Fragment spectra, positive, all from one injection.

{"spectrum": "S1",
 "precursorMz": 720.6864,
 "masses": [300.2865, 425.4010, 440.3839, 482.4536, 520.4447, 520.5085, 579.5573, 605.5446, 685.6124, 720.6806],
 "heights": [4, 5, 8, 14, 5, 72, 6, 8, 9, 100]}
Tentative composition C46H90NO4+. Estimated probability 0.50. Observed at 544 s.
Candidates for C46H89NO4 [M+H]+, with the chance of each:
- CCCCCCCCC(C)C(=O)OCCCCCC1(CCCCCOC(=O)C(CCCCCC)CCCCCCCC)CCCCN1CCCC: 0.14
- none of these: 0.86
Assigned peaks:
- m/z 425.4010 C27H53O3+
- m/z 482.4536 C30H60NO3+
- m/z 520.5085 C34H66NO2+
- m/z 720.6806 C46H90NO4+ (precursor)

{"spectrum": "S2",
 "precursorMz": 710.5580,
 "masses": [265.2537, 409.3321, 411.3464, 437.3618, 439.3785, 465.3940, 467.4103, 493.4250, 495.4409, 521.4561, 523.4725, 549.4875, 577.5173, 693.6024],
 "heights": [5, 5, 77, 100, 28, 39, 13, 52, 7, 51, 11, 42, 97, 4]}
Tentative formulas, best first: C41H76NO8+ (score 0.29, explains 95%). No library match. Observed at 544 s.

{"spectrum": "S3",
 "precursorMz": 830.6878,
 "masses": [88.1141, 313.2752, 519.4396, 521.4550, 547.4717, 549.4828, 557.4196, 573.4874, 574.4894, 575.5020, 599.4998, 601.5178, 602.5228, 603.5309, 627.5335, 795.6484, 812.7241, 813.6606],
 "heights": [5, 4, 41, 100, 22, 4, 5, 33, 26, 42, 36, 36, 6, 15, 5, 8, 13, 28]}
Neutral losses: NH3 to 813.6606. No formula scored well. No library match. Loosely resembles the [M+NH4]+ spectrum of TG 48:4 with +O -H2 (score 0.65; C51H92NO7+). Observed at 543 s.

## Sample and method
Sample origin: Homo sapiens
Material: white adipose tissue
Method: positive ion mode
Treatment: vehicle control (untreated)
Title: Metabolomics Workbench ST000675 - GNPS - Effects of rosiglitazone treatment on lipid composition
Keywords: Metabolomics Workbench, ST000675, MS analysis
